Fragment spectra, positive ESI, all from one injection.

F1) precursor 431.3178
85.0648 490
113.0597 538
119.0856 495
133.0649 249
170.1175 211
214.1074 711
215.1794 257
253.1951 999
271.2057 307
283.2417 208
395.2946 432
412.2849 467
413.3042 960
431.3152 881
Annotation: Likely formula C27H42O4 ([M+H]+, ion C27H43O4+). Class: Steroids and steroid derivatives. Retention time: 5.7 min.
Annotated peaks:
  85.0648 = C5H9O+
  113.0597 = C6H9O2+
  119.0856 = C9H11+
  133.0649 = C9H9O+
  215.1794 = C16H23+
  253.1951 = C19H25+
  271.2057 = C19H27O+
  283.2417 = C21H31+
  395.2946 = C27H39O2+ (2 H2O lost)
  413.3042 = C27H41O3+ (H2O lost)
  431.3152 = C27H43O4+ (precursor)

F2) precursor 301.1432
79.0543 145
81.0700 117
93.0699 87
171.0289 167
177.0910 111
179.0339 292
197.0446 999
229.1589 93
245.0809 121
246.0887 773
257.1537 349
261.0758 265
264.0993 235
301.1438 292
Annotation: Ion formula probably C18H21O4+. Retention time: 5.6 min.
Annotated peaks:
  79.0543 = C6H7+
  81.0700 = C6H9+
  93.0699 = C7H9+
  177.0910 = C11H13O2+
  179.0339 = C9H7O4+
  229.1589 = C16H21O+ (C2O3 lost)
  245.0809 = C14H13O4+ (C4H8 lost)
  246.0887 = C14H14O4+•
  257.1537 = C17H21O2+ (CO2 lost)
  301.1438 = C18H21O4+ (precursor)

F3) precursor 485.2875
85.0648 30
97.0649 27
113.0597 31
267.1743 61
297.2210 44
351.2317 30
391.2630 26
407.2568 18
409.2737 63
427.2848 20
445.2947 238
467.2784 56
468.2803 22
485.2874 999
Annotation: Likely formula C27H42O6 ([M+Na]+, ion C27H42NaO6+). Retention time: 5.6 min.
Annotated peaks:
  85.0648 = C5H9O+
  97.0649 = C6H9O+
  113.0597 = C6H9O2+
  267.1743 = C19H23O+
  297.2210 = C21H29O+
  351.2317 = C24H31O2+
  391.2630 = C27H35O2+ (H7NaO4 lost)
  407.2568 = C25H36NaO3+ (C2H6O3 lost)
  409.2737 = C27H37O3+ (H5NaO3 lost)
  427.2848 = C27H39O4+ (H3NaO2 lost)
  445.2947 = C27H41O5+ (HNaO lost)
  467.2784 = C27H40NaO5+ (H2O lost)
  485.2874 = C27H42NaO6+ (precursor)

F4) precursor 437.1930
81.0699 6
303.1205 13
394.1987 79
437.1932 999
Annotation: Ion formula probably C24H30NaO6+. Retention time: 5.5 min.

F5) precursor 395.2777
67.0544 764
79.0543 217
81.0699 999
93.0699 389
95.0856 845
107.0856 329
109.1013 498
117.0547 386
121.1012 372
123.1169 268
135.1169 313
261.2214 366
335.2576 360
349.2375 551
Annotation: Likely formula C23H38O5 ([M+H]+, ion C23H39O5+). Class: Glycerolipids. Retention time: 5.5 min.
Annotated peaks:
  67.0544 = C5H7+
  79.0543 = C6H7+
  81.0699 = C6H9+
  93.0699 = C7H9+
  95.0856 = C7H11+
  107.0856 = C8H11+
  109.1013 = C8H13+
  117.0547 = C5H9O3+
  123.1169 = C9H15+
  135.1169 = C10H15+
  261.2214 = C18H29O+
  335.2576 = C21H35O3+ (C2H4O2 lost)
  349.2375 = C21H33O4+ (C2H6O lost)

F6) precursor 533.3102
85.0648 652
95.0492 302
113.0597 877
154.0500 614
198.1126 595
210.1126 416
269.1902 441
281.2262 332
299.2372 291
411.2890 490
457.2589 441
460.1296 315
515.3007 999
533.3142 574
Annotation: Likely formula C30H44O8 ([M+H]+, ion C30H45O8+). This scan alone may not settle the call. Retention time: 5.6 min.
Annotated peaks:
  85.0648 = C5H9O+
  95.0492 = C6H7O+
  113.0597 = C6H9O2+
  269.1902 = C19H25O+
  281.2262 = C21H29+
  299.2372 = C21H31O+
  411.2890 = C27H39O3+
  457.2589 = C27H37O6+ (C3H8O2 lost)
  515.3007 = C30H43O7+ (H2O lost)
  533.3142 = C30H45O8+ (precursor)

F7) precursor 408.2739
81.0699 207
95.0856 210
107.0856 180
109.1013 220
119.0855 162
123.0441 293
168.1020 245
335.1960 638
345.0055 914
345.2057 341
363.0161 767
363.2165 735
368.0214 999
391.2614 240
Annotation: Ion formula probably C23H38NO5+. Retention time: 5.4 min.
Annotated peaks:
  81.0699 = C6H9+
  95.0856 = C7H11+
  107.0856 = C8H11+
  109.1013 = C8H13+
  119.0855 = C9H11+
  123.0441 = C7H7O2+
  168.1020 = C9H14NO2+
  345.2057 = C21H29O4+ (C2H9NO lost)
  363.2165 = C21H31O5+ (C2H7N lost)

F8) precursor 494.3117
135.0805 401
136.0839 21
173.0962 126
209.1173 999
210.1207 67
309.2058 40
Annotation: [M+NH4]+ of C27H40O7, probably CCCCOCCOCC(O)COc1ccc(C(C)(C)c2ccc(OCC(O)CO)cc2)cc1. Class: Benzene and substituted derivatives. Retention time: 5.6 min.
Annotated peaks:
  135.0805 = C9H11O+
  173.0962 = C12H13O+
  209.1173 = C12H17O3+ (piece *C(C)(C)c1ccc(OCC(O)CO)cc1)
  309.2058 = C18H29O4+
Candidates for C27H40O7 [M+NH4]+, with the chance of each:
  CCCCOCCOCC(O)COc1ccc(C(C)(C)c2ccc(OCC(O)CO)cc2)cc1: 0.78
  none of these: 0.22

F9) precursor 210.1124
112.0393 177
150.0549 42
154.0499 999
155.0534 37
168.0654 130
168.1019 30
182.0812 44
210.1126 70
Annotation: Likely formula C11H15NO3 ([M+H]+, ion C11H16NO3+). Retention time: 5.5 min.
Annotated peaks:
  112.0393 = C5H6NO2+ (C6H10O lost)
  150.0549 = C8H8NO2+ (C3H8O lost)
  154.0499 = C7H8NO3+ (C4H8 lost)
  168.0654 = C8H10NO3+ (C3H6 lost)
  182.0812 = C9H12NO3+ (C2H4 lost)
  210.1126 = C11H16NO3+ (precursor)

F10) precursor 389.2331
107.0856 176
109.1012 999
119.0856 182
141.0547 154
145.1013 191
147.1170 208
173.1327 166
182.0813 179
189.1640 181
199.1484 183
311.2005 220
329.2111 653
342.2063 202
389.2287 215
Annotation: Likely formula C23H32O5 ([M+H]+, ion C23H33O5+). Class: Prenol lipids. Retention time: 5.5 min.
Annotated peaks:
  107.0856 = C8H11+
  109.1012 = C8H13+
  119.0856 = C9H11+
  141.0547 = C7H9O3+
  145.1013 = C11H13+
  147.1170 = C11H15+
  173.1327 = C13H17+
  189.1640 = C14H21+
  199.1484 = C15H19+
  311.2005 = C21H27O2+ (C2H6O3 lost)
  329.2111 = C21H29O3+ (C2H4O2 lost)
  389.2287 = C23H33O5+ (precursor)

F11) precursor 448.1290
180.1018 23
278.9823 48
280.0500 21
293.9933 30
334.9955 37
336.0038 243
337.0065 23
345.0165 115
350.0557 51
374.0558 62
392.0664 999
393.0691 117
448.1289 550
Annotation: Reads as metal adduct ion. Retention time: 5.5 min.

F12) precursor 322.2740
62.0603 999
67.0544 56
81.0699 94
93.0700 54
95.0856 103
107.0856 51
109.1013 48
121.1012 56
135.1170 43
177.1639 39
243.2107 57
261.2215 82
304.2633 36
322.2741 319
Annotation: A weak lead: NAE 18:3, C20H35NO2, [M+H]+. Retention time: 5.7 min.
Annotated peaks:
  62.0603 = C2H8NO+
  67.0544 = C5H7+
  81.0699 = C6H9+
  93.0700 = C7H9+
  95.0856 = C7H11+
  107.0856 = C8H11+
  109.1013 = C8H13+
  135.1170 = C10H15+
  243.2107 = C18H27+ (C2H9NO2 lost)
  261.2215 = C18H29O+ (C2H7NO lost)
  322.2741 = C20H36NO2+ (precursor)

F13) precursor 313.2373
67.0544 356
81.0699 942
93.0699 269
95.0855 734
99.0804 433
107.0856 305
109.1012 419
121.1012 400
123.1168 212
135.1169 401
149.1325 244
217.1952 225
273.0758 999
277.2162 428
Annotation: Ion formula C18H33O4+; adduct and structure open. Retention time: 5.4 min.
Annotated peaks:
  67.0544 = C5H7+
  81.0699 = C6H9+
  93.0699 = C7H9+
  95.0855 = C7H11+
  99.0804 = C6H11O+
  107.0856 = C8H11+
  109.1012 = C8H13+
  123.1168 = C9H15+
  135.1169 = C10H15+
  149.1325 = C11H17+
  217.1952 = C16H25+ (C2H8O4 lost)
  277.2162 = C18H29O2+ (2 H2O lost)

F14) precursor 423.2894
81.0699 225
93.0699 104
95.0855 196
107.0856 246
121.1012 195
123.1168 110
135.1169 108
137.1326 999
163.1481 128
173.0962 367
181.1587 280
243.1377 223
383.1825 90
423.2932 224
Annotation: Ion formula probably C28H39O3+. Retention time: 5.4 min.
Annotated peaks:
  81.0699 = C6H9+
  93.0699 = C7H9+
  95.0855 = C7H11+
  107.0856 = C8H11+
  123.1168 = C9H15+
  135.1169 = C10H15+
  137.1326 = C10H17+
  163.1481 = C12H19+
  173.0962 = C12H13O+
  181.1587 = C12H21O+
  243.1377 = C16H19O2+
  423.2932 = C28H39O3+ (precursor)

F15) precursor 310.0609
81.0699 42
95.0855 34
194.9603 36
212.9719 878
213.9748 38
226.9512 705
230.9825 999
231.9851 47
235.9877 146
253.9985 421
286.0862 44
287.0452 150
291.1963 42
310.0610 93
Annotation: Reads as inorganic or metal-containing ion. Retention time: 5.6 min.

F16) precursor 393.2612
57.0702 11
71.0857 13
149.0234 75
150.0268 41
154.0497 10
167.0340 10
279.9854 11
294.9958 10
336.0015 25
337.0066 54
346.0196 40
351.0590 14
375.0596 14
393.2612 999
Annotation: Ion formula probably C21H38NaO5+. This ion alone may not settle the call. Retention time: 5.7 min.

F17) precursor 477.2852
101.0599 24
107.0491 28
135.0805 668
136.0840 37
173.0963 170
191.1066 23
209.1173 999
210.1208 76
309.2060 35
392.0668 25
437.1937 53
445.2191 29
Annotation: [M+H]+ of C27H40O7, probably CCCCOCCOCC(O)COc1ccc(C(C)(C)c2ccc(OCC(O)CO)cc2)cc1. Retention time: 5.7 min.
Annotated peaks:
  135.0805 = C9H11O+
  173.0963 = C12H13O+
  209.1173 = C12H17O3+ (piece *C(C)(C)c1ccc(OCC(O)CO)cc1)
Candidates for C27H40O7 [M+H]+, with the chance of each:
  CCCCOCCOCC(O)COc1ccc(C(C)(C)c2ccc(OCC(O)CO)cc2)cc1: 0.74
  none of these: 0.26

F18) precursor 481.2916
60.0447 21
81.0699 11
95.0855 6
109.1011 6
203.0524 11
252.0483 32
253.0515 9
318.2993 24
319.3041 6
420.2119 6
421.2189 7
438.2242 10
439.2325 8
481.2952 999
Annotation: Ion formula C28H42NaO5+; adduct and structure open. This ion alone may not settle the call. Retention time: 5.6 min.

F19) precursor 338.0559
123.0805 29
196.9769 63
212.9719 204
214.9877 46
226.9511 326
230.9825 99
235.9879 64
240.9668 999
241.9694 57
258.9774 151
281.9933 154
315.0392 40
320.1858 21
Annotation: Reads as inorganic or metal-containing ion. Retention time: 5.5 min.

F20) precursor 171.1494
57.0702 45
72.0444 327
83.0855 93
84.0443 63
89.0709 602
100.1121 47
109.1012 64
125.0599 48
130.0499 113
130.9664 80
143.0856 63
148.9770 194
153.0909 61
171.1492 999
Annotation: [M+H]+ of C9H18N2O; best candidate, uncertain: 3-Cyclohexyl-1,1-dimethylurea, CN(C)C(=O)NC1CCCCC1. Retention time: 5.5 min.
Annotated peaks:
  57.0702 = C4H9+
  72.0444 = C3H6NO+ (C6H13N lost)
  83.0855 = C6H11+ (C3H8N2O lost)
  84.0443 = C4H6NO+ (C5H13N lost)
  89.0709 = C3H9N2O+ (C6H10 lost)
  100.1121 = C6H14N+ (C3H5NO lost)
  109.1012 = C8H13+ (CH6N2O lost)
  171.1492 = C9H19N2O+ (precursor)
Candidates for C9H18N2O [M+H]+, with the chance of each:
  3-Cyclohexyl-1,1-dimethylurea, CN(C)C(=O)NC1CCCCC1: 0.51
  none of these: 0.49

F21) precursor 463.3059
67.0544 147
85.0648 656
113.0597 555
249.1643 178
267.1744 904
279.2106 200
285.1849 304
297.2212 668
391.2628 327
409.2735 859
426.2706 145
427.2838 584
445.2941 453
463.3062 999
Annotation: Likely formula C27H42O6 ([M+H]+, ion C27H43O6+). Retention time: 5.7 min.
Annotated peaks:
  67.0544 = C5H7+
  85.0648 = C5H9O+
  113.0597 = C6H9O2+
  249.1643 = C19H21+
  285.1849 = C19H25O2+
  297.2212 = C21H29O+
  391.2628 = C27H35O2+ (H8O4 lost)
  409.2735 = C27H37O3+ (3 H2O lost)
  427.2838 = C27H39O4+ (2 H2O lost)
  445.2941 = C27H41O5+ (H2O lost)
  463.3062 = C27H43O6+ (precursor)

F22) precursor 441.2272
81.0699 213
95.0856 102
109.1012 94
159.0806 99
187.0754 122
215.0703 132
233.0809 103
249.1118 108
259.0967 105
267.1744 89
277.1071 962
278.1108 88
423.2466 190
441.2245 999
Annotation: Formula candidates: C26H33O6+ (score 0.66, explains 85%). Under C26H33O6+: main product ions: 277.1071 C15H17O5+, 267.1744 C19H23O+, 259.0967 C15H15O4+, 249.1118 C14H17O4+, 233.0809 C13H13O4+, 215.0703 C13H11O3+, 187.0754 C12H11O2+, 159.0806 C11H11O+, 109.1012 C8H13+, 95.0856 C7H11+, 81.0699 C6H9+. Retention time: 5.6 min.

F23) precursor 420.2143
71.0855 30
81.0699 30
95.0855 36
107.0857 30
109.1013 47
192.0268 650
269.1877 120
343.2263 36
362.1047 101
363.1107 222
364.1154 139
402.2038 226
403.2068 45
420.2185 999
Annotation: Mass differences fit H2O to 402.2038. Small ions: 109.1013 C8H13+, 95.0855 C7H11+. Retention time: 5.4 min.

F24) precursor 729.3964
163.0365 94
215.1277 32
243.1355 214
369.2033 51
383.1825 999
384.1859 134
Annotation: Ion formula probably C42H58NaO9+. This ion alone may not settle the call. Retention time: 5.3 min.
Annotated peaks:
  163.0365 = C7H8NaO3+
  243.1355 = C14H20NaO2+
  369.2033 = C21H30NaO4+
  383.1825 = C21H28NaO5+

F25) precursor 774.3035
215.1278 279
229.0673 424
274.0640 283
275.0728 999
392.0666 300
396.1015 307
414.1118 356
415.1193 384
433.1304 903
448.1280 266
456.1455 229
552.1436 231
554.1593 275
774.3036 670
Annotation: No annotation. Retention time: 5.3 min.

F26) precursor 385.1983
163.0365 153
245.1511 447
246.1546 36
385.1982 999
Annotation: Likely formula C21H30O5 ([M+Na]+, ion C21H30NaO5+). Retention time: 5.4 min.
Annotated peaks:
  163.0365 = C7H8NaO3+
  245.1511 = C14H22NaO2+
  385.1982 = C21H30NaO5+ (precursor)
Candidates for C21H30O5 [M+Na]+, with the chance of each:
  Talarolutin A, CC1CC(=O)C2=C(O1)OC1(C)CCC3C(C)(C)C(O)CC(=O)C3(C)C1C2: 0.06
  CC1CC(=O)C2=C(O1)OC1(C)CCC3(O)C(C)(C)CCC(=O)C3(C)C1C2: 0.04
  none of these: 0.90

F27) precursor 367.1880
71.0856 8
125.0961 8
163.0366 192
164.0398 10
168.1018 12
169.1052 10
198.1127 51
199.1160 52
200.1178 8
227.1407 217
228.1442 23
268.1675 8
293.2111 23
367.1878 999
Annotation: Likely formula C21H28O4 ([M+Na]+, ion C21H28NaO4+). Retention time: 5.7 min.
Annotated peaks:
  163.0366 = C7H8NaO3+
  227.1407 = C14H20NaO+
  367.1878 = C21H28NaO4+ (precursor)
Candidates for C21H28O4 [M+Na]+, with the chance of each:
  CC1CC(=O)C2=C(O1)OC1(C)CCC3C(C)(C)C=CC(=O)C3(C)C1C2: 0.16
  CC1CC2=C(CC3C(C)(CCC4C(C)(C)C=CC(=O)C43C)O2)C(=O)O1: 0.09
  CC(C=O)=CCCC(C)C1=CCC2(C)OC3=C(CC12)C(=O)CCC3O: 0.05
  none of these: 0.70

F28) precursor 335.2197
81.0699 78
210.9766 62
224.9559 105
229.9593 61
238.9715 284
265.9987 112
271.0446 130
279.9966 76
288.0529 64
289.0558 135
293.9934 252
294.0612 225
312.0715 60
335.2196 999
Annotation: Likely formula C18H32O4 ([M+Na]+, ion C18H32NaO4+). Much of the strong signal is not assigned to this ion. Retention time: 5.7 min.

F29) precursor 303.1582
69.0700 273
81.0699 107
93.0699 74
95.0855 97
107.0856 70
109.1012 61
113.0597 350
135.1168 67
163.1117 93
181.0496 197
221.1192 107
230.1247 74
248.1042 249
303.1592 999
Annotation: Likely formula C18H22O4 ([M+H]+, ion C18H23O4+). Retention time: 5.6 min.
Annotated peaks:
  69.0700 = C5H9+
  81.0699 = C6H9+
  93.0699 = C7H9+
  95.0855 = C7H11+
  107.0856 = C8H11+
  109.1012 = C8H13+
  113.0597 = C6H9O2+
  135.1168 = C10H15+
  163.1117 = C11H15O+
  181.0496 = C9H9O4+
  248.1042 = C14H16O4+•
  303.1592 = C18H23O4+ (precursor)
Candidates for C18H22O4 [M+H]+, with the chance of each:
  prosolanapyrone III, CC=CC=CCCCCC=Cc1cc(OC)c(C=O)c(=O)o1: 0.33
  Solanapyrone A, COc1cc(C2C(C)C=CC3CCCCC32)oc(=O)c1C=O: 0.17
  none of these: 0.50

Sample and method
Sample origin: Alternaria
MS platform: Q Exactive
Time: 3 weeks
Material: fungal culture extract
Extract: ethyl acetate
Method: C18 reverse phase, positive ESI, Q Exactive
Project: Chemical and Genetic Fungal Diversity
Tags: LCMS, ALTERNARIA
